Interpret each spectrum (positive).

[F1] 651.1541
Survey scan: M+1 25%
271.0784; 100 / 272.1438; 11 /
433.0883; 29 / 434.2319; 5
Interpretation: Candidate ion formulas, none certain: C21H37N2O17P2+ (score 0.11, explains 100%). RT = 2827 s CE 35.

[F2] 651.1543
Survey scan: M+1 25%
271.0960; 100 (C16H15O4+) / 272.0615; 92 /
273.1658; 10 / 433.1810; 16 /
434.1246; 38 / 435.1371; 6 /
490.3175; 6
Interpretation: Ion formula probably C29H31O17+. This scan alone may not settle the call. Confidence 0.83. RT = 2808 s CE 35.
Candidates, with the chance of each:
0.19 Apigenin 7-O-(6''-malonyl-apiosyl-glucoside), O=C(O)CC(=O)OCC1OC(OCC2OC(Oc3cc(O)c4c(=O)cc(-c5ccc(O)cc5)oc4c3)C(O)C(O)C2O)C(O)C1O as [M+H]+
0.07 O=C(O)CC(=O)OCC1OC(Oc2cc3c(O)cc(O)cc3[o+]c2-c2ccc(O)cc2)C(OC2OCC(O)C(O)C2O)C(O)C1O as [M]+
0.06 Malonylapiin, O=C(O)CC(=O)OCC1OC(Oc2cc(O)c3c(=O)cc(-c4ccc(O)cc4)oc3c2)C(OC2OCC(O)(CO)C2O)C(O)C1O as [M+H]+
0.68 none of these

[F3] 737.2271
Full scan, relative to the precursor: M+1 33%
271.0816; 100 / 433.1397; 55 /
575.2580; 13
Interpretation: Candidate ion formulas, none certain: C38H43O11P2+ (score 0.12, explains 90%). RT = 2841 s CE 35.

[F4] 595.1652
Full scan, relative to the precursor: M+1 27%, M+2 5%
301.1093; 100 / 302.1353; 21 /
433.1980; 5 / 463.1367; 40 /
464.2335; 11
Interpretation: Composition C27H31O15+; not identified further. This scan alone may not settle the call. RT = 2810 s CE 35.

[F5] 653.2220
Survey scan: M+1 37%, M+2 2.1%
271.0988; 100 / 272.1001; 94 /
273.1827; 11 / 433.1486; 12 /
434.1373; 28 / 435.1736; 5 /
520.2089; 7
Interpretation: Candidate ion formulas, none certain: C33H34N4NaO9+ (score 0.10, explains 93%). RT = 2837 s CE 35.

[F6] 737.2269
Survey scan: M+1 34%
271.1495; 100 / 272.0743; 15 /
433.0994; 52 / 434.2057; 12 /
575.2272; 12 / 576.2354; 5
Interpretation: Candidate ion formulas, none certain: C33H38N4NaO14+ (score 0.11, explains 90%). RT = 2846 s CE 35.

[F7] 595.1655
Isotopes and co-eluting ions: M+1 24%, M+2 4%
301.1129; 100 (C10H21O10+) / 302.1208; 14 /
463.1301; 42 / 464.1340; 7
Interpretation: Composition C27H31O15+; not identified further. This scan alone may not settle the call. Confidence 0.95. RT = 2808 s CE 35.

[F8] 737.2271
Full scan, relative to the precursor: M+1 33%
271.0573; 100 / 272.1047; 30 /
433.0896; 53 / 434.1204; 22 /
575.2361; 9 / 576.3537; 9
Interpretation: Candidate ion formulas, none certain: C33H38N4NaO14+ (score 0.15, explains 83%). RT = 2843 s CE 35.

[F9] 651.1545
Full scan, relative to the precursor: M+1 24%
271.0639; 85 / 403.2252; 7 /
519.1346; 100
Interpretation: Candidate ion formulas, none certain: C21H37N2O17P2+ (score 0.15, explains 100%). RT = 2849 s CE 35.

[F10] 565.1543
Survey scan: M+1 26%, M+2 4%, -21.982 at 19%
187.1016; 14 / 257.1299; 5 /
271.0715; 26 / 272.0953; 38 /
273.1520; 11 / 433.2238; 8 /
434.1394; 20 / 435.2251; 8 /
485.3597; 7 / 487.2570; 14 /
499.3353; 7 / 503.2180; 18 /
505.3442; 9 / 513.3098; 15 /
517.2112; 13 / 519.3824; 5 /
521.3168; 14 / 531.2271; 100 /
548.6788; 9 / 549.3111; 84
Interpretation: Composition C26H29O14+; not identified further. This scan alone may not settle the call. Much of the strong signal is not assigned to this ion. RT = 2834 s CE 35.

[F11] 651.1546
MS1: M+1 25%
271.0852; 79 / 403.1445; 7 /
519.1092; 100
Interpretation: Candidate ion formulas, none certain: C23H32N4O16P+ (score 0.14, explains 100%). RT = 2853 s CE 35.

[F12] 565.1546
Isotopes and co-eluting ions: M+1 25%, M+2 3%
271.0748; 100 (C19H11O2+) / 272.0506; 22 /
403.1034; 5 (C20H19O9+ (C6H10O5 lost)) / 433.1190; 46 /
434.1846; 15
Interpretation: Ion formula probably C26H29O14+. This scan alone may not settle the call. Confidence 0.88. RT = 2808 s CE 35.
Candidates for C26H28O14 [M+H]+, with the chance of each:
0.15 CC(=O)OCC1OC(OC2=CC(=O)c3c(O)c(C)c(C)c(O)c3C2=O)C(OC(C)=O)C(OC(C)=O)C1OC(C)=O
0.85 none of these

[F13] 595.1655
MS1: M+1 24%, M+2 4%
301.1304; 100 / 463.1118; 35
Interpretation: Composition C27H31O15+; not identified further. This scan alone may not settle the call. RT = 2807 s CE 35.

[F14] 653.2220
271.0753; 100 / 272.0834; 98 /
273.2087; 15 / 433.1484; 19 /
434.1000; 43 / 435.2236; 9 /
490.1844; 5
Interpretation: Candidate ion formulas, none certain: C33H34N4NaO9+ (score 0.11, explains 100%). The spectrum may be mixed. RT = 2812 s CE 35.

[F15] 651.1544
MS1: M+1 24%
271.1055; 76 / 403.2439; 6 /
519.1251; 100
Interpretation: Candidate ion formulas, none certain: C21H37N2O17P2+ (score 0.25, explains 100%). RT = 2851 s CE 35.

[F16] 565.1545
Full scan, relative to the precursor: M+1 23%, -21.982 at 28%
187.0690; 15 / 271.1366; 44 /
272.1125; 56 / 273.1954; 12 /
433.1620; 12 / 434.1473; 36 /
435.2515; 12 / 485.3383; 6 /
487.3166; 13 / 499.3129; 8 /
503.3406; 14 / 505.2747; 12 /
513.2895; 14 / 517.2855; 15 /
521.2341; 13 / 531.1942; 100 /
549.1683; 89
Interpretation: Ion formula probably C26H29O14+. This scan alone may not settle the call. Much of the strong signal is not assigned to this ion. RT = 2833 s CE 35.

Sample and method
Listed for the study as a whole: Petroselinum crispum, blank sample
Mass spectrometer: LTQ-FT (Thermo Fisher Scientific)
This injection: organism: Petroselinum crispum; cultivar: Paramount; treatment: cultivation shelf grown; tissue: root
Title: LC-MS analysis of parsley
